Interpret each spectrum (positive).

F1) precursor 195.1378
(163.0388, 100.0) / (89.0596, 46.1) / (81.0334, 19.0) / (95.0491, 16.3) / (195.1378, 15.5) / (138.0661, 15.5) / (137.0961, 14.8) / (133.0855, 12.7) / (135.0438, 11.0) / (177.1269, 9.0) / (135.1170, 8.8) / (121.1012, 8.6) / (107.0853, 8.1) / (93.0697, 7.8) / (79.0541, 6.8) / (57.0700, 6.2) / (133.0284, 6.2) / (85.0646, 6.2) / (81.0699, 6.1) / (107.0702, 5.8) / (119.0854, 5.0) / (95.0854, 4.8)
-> C12H19O2+; most likely C12H18O2 as [M+H]+. No structure assigned. RT = 6.0 min

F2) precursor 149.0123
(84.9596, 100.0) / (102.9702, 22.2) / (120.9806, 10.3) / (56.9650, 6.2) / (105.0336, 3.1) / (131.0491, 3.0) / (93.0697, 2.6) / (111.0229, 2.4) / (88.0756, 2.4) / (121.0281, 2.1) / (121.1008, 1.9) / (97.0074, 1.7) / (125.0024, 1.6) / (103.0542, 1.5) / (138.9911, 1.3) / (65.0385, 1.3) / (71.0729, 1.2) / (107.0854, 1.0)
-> Likely calcium adduct ion: CaC3H9O4+. RT = 5.4 min

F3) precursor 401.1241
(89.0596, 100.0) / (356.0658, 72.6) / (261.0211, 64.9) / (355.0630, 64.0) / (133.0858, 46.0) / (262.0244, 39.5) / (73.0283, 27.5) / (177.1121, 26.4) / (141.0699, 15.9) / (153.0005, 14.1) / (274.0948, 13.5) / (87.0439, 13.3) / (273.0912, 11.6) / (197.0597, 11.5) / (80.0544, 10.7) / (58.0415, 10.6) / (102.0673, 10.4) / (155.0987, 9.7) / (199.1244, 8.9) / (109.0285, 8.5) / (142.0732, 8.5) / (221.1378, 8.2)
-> Tentative composition C21H22NO5S+. What was isolated is the M+1 isotope of that ion. RT = 6.0 min

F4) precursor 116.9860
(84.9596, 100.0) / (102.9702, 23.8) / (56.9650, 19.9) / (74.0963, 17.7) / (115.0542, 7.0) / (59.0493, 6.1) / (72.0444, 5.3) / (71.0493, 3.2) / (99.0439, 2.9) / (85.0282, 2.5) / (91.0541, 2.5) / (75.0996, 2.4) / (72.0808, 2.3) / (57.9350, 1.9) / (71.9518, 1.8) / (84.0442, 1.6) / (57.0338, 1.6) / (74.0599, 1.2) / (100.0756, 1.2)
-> Likely inorganic or metal-containing ion. RT = 5.4 min

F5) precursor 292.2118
(185.1534, 100.0) C11H21O2+ / (69.0699, 97.5) C5H9+ / (83.0854, 46.9) C6H11+ / (55.0544, 17.5) C4H7+ / (57.0701, 10.9) C4H9+ / (125.1324, 8.6) C9H17+ / (143.1431, 8.2) C9H19O+ / (203.1642, 7.5) C11H23O3+ loss of C3H7NO2 / (81.0697, 7.4) C6H9+ / (155.1435, 5.4) C10H19O+ / (99.0804, 4.4) C6H11O+ / (123.1168, 3.6) / (129.0907, 3.6) / (67.0542, 2.8) / (101.0595, 1.6) / (53.0024, 1.6) / (95.0855, 1.6) / (81.0656, 1.5) / (275.1504, 1.5) / (111.0808, 1.3) / (257.1726, 1.2) / (162.8856, 1.2)
-> C14H30NO5+; most likely C14H26O5 as [M+NH4]+. No structure assigned. Class: Carboxylic acids and derivatives. RT = 6.3 min

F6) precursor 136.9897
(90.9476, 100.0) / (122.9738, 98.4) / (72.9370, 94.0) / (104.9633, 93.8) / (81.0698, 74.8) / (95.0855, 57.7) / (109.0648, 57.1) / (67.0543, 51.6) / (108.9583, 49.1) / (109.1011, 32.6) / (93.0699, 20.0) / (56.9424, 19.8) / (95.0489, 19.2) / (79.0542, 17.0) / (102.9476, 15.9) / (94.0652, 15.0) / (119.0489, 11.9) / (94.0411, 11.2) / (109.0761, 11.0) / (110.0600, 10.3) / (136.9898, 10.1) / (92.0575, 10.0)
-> Likely inorganic or metal-containing ion. RT = 5.5 min

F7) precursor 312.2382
(59.0493, 100.0) C3H7O+ / (103.0752, 27.6) C5H11O2+ / (295.2110, 23.0) C14H31O6+ loss of NH3 / (161.1171, 13.7) C8H17O3+ / (117.0910, 12.2) C6H13O2+ / (57.0337, 3.8) / (219.1589, 3.7) / (175.1326, 3.1) / (101.0595, 2.8) / (179.1272, 2.4) / (237.1701, 2.3) / (99.0804, 2.1) / (57.0700, 1.7) / (87.0437, 1.4) / (53.0025, 1.2) / (111.1171, 1.2) / (294.2141, 1.2) / (81.0700, 1.2) / (69.0698, 1.1)
-> Tentative composition C14H34NO6+. This ion alone may not settle the call. RT = 5.9 min

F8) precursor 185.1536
(116.9718, 100.0) / (117.9796, 94.9) / (69.0699, 45.3) C5H9+ / (71.0491, 30.2) C4H7O+ / (83.0855, 29.8) C6H11+ / (132.9667, 28.8) / (55.0545, 28.1) C4H7+ / (114.9562, 25.9) / (161.9695, 25.4) / (81.0698, 22.4) C6H9+ / (107.0854, 22.0) C8H11+ loss of C3H10O2 / (67.0543, 21.8) C5H7+ / (57.0701, 21.4) C4H9+ / (185.1533, 21.4) C11H21O2+ (precursor) / (93.0698, 20.9) C7H9+ loss of C4H12O2 / (109.1010, 19.7) C8H13+ loss of C3H8O2 / (97.0647, 19.1) C6H9O+ loss of C5H12O / (115.9640, 18.8) / (85.0646, 15.9) C5H9O+ / (133.9745, 15.2) / (95.0854, 14.0) C7H11+ loss of C4H10O2 / (149.1323, 13.7) C11H17+ loss of 2 H2O
-> C11H21O2+; most likely C11H20O2 as [M+H]+. No structure assigned. RT = 5.8 min

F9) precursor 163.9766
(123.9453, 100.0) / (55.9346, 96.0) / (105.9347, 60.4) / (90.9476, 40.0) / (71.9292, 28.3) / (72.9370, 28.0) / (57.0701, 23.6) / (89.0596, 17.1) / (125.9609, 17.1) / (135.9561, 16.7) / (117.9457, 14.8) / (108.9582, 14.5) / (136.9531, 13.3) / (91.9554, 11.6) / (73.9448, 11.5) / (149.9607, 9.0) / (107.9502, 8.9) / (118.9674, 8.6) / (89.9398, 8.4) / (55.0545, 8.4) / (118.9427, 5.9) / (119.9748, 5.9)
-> Likely inorganic or metal-containing ion. RT = 5.6 min

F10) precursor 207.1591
(73.0647, 100.0) C4H9O+ / (89.0596, 79.4) C4H9O2+ / (57.0701, 31.0) C4H9+ / (59.0493, 25.9) C3H7O+ / (55.0544, 15.0) C4H7+ / (101.0960, 13.1) C6H13O+ / (133.0856, 12.7) C6H13O3+ loss of C4H10O / (151.0963, 8.5) C6H15O4+ loss of C4H8 / (83.0854, 6.0) C6H11+ / (57.0337, 5.9) C3H5O+ / (107.0698, 4.8) C4H11O3+ / (105.0698, 4.5) C8H9+ / (131.1065, 4.3) C7H15O2+ loss of C3H8O2 / (81.0697, 3.6) / (91.0541, 3.6) / (95.0489, 3.4) / (53.0024, 3.4) / (95.0853, 3.1) / (67.0543, 3.0) / (189.1274, 2.9) / (117.0908, 2.8) / (107.0852, 2.7)
-> [M+H]+ of C10H22O4; a weak lead is Triethylene glycol monobutyl ether, CCCCOCCOCCOCCO or something close to it. RT = 6.1 min.
Possible structures for C10H22O4 [M+H]+ (probability): Triethylene glycol monobutyl ether, CCCCOCCOCCOCCO: 0.34; other: 0.66

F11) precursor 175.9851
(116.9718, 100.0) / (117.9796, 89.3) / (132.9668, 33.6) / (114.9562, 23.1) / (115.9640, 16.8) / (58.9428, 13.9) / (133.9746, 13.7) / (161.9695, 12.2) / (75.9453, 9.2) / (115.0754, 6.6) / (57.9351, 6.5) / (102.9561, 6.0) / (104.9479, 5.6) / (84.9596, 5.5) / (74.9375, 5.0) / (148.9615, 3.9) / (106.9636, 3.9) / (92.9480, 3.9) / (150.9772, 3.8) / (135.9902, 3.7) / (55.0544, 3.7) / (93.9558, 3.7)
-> Likely inorganic or metal-containing ion. RT = 5.6 min

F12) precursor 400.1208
(355.0627, 100.0) C19H15O5S+ loss of C2H7N / (261.0211, 64.3) C13H9O4S+ / (141.0697, 16.5) C11H9+ / (153.0005, 13.6) C7H5O2S+ / (273.0905, 12.6) C19H13O2+ / (197.0595, 9.7) C13H9O2+ / (257.0962, 6.5) C19H13O+ / (169.0645, 6.4) C12H9O+ / (109.0282, 6.2) C6H5O2+ / (181.0646, 5.3) C13H9O+ / (274.0977, 4.8) / (152.0618, 2.8) / (255.0801, 2.7) / (271.0746, 2.4) / (121.0283, 2.0) / (115.0540, 1.8) / (153.0697, 1.7) / (202.0782, 1.4) / (232.0873, 1.4) / (245.0945, 1.3) / (179.0488, 1.3) / (180.0559, 1.2)
-> Tentative composition C21H22NO5S+. RT = 6.0 min

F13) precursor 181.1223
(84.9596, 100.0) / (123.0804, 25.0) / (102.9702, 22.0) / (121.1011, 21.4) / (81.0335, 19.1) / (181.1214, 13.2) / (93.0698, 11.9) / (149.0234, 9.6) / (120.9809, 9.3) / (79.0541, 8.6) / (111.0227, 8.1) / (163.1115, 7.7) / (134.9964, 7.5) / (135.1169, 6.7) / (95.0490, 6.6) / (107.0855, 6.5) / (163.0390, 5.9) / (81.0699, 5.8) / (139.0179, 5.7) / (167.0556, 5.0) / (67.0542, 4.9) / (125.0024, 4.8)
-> [M+H]+ of C11H16O2; best candidate, uncertain: Dihydroactinidiolide, CC1(C)CCCC2(C)OC(=O)C=C12. Some main peaks are unassigned, so the spectrum may be mixed. RT = 5.4 min

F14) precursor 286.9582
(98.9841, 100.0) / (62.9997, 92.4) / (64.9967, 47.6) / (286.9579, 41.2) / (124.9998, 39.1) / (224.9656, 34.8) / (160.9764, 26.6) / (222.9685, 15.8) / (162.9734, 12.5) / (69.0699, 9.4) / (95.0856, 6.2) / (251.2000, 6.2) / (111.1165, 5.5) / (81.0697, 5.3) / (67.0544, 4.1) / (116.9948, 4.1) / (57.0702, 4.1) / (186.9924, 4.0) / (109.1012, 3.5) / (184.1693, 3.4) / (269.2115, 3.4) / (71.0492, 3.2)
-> C6H13Cl3O4P+; most likely C6H12Cl3O4P as [M+H]+. No structure assigned. What was isolated is the M+2 isotope of that ion. RT = 6.2 min

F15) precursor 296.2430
(59.0493, 100.0) C3H7O+ / (251.1848, 46.2) C12H27O5+ loss of C2H7N / (117.0908, 31.1) C6H13O2+ / (57.0337, 8.0) C3H5O+ / (175.1326, 6.9) / (71.0493, 1.9) / (278.2185, 1.8) / (101.0592, 1.8) / (233.1740, 1.6) / (193.1421, 1.6) / (219.8764, 1.4) / (99.0807, 1.4) / (95.0491, 1.3) / (95.0855, 1.3) / (57.9350, 1.2) / (81.0698, 1.2)
-> C14H34NO5+; most likely C14H30O5 as [M+NH4]+. No structure assigned. RT = 5.7 min.
Possible structures for C14H30O5 [M+NH4]+ (probability): CCOCC(C)OCC(C)OCC(C)OCC(C)O: 0.27; 2-[2-[2-(2-ethoxypropoxy)propoxy]propoxy]propan-1-ol, CCOC(C)COC(C)COC(C)COC(C)CO: 0.08; CCOCCCOCCCOCCCOCCCO (in silico): 0.03; other: 0.62

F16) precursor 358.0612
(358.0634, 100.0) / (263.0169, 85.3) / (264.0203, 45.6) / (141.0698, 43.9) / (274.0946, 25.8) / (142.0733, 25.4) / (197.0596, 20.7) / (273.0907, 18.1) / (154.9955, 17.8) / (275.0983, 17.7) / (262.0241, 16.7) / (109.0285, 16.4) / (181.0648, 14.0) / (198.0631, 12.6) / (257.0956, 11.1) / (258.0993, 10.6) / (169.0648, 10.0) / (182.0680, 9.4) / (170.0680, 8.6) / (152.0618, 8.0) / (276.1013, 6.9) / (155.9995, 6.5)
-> Likely metal adduct ion. RT = 6.0 min

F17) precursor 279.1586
(149.0233, 100.0) C8H5O3+ / (101.0597, 29.7) C5H9O2+ / (57.0701, 14.1) C4H9+ / (87.0440, 13.7) C4H7O2+ / (69.0699, 8.6) C5H9+ / (171.1381, 4.6) C10H19O2+ / (83.0854, 3.8) / (172.1412, 3.7) / (121.0280, 3.6) / (59.0494, 3.5) / (81.0698, 3.1) / (85.0647, 2.7) / (57.0337, 2.6) / (167.0336, 2.3) / (70.0732, 2.0) / (205.0859, 2.0) / (141.1273, 1.9) / (95.0491, 1.9) / (95.0853, 1.6) / (55.0545, 1.5) / (279.1564, 1.5) C16H23O4+ (precursor) / (123.1166, 1.3)
-> C16H23O4+; most likely C16H22O4 as [M+H]+. No structure assigned. Class: Benzene and substituted derivatives. RT = 6.0 min.
Possible structures for C16H22O4 [M+H]+ (probability): Dibutyl phthalate, CCCCOC(=O)c1ccccc1C(=O)OCCCC: 0.30; O=C1CCC2(CC1)OOC1(O2)C2CC3CC(C2)CC1C3: 0.13; Diisobutyl phthalate, CC(C)COC(=O)c1ccccc1C(=O)OCC(C)C: 0.11; bis(2-methylpropyl) benzene-1,4-dicarboxylate, CC(C)COC(=O)c1ccc(C(=O)OCC(C)C)cc1: 0.03; Dibutyl terephthalate, CCCCOC(=O)c1ccc(C(=O)OCCCC)cc1: 0.03; other: 0.40

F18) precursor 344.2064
(135.0803, 100.0) C9H11O+ / (165.0754, 60.5) C6H13O5+ / (107.0854, 57.1) C8H11+ / (69.0334, 45.8) C4H5O+ / (129.0548, 35.0) C6H9O3+ / (291.1949, 20.2) / (95.0490, 18.3) C6H7O+ / (119.0855, 17.4) C9H11+ / (111.0438, 15.8) C6H7O2+ / (309.2051, 15.1) / (87.0439, 14.1) C4H7O2+ / (147.0654, 13.7) C6H11O4+ / (99.0439, 13.6) C5H7O2+ / (83.0490, 12.7) C5H7O+ / (81.0698, 12.0) C6H9+ / (299.1483, 10.3) C15H23O6+ loss of C2H7N / (57.0337, 9.8) C3H5O+ / (137.0961, 9.3) C9H13O+ / (81.0334, 9.0) C5H5O+ / (85.0283, 8.5) C4H5O2+ / (109.0645, 8.3) C7H9O+ / (71.0491, 7.9) C4H7O+
-> Tentative composition C17H30NO6+. RT = 5.7 min

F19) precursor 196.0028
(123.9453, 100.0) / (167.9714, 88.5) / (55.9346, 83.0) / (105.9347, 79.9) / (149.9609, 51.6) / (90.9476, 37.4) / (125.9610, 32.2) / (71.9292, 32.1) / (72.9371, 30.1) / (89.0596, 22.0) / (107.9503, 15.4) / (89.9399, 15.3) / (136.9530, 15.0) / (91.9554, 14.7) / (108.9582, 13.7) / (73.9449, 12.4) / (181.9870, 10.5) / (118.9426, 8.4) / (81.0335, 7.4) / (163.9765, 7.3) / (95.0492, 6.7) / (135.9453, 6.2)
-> Likely inorganic or metal-containing ion. RT = 5.8 min

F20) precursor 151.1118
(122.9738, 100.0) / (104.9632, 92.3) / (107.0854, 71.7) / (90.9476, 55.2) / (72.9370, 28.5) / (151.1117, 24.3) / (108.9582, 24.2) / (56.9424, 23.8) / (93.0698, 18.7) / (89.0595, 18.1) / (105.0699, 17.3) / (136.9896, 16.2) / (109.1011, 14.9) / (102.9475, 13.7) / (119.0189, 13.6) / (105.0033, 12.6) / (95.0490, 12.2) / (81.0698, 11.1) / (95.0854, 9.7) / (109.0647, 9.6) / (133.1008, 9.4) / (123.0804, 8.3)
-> Tentative composition C10H15O+. Some main peaks are unassigned, so the spectrum may be mixed. RT = 5.4 min

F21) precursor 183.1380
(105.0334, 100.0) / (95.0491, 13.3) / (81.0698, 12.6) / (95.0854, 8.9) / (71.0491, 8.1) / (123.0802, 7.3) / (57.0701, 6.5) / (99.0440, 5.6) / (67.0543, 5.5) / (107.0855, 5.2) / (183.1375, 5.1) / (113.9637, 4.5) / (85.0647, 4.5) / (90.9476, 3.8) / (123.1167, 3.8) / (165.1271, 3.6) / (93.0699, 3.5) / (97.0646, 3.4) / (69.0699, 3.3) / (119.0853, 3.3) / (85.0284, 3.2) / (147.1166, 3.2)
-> C11H19O2+; most likely C11H18O2 as [M+H]+. No structure assigned. Some main peaks are unassigned, so the spectrum may be mixed. RT = 5.4 min

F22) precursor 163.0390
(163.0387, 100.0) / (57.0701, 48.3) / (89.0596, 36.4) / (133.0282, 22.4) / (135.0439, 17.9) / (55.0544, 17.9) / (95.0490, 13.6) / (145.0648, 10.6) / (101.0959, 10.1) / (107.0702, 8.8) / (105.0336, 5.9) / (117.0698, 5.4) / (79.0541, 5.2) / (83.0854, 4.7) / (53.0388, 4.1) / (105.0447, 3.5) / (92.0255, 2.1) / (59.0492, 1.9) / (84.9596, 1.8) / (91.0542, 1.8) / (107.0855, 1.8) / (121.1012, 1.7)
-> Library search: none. No formula scored well. Losses from the precursor: CO to 135.0439, CH2O to 133.0282. Fragments with one fitting formula: 105.0447 C6H5N2+, 89.0596 C4H9O2+, 53.0388 C4H5+. Commonly read as 89.0596 (polyethylene glycol unit), though other structures fit. RT = 6.0 min

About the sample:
Mass spectrometer: Q Exactive
Run type: blank
Data set: BAAT knockout mouse metabolome
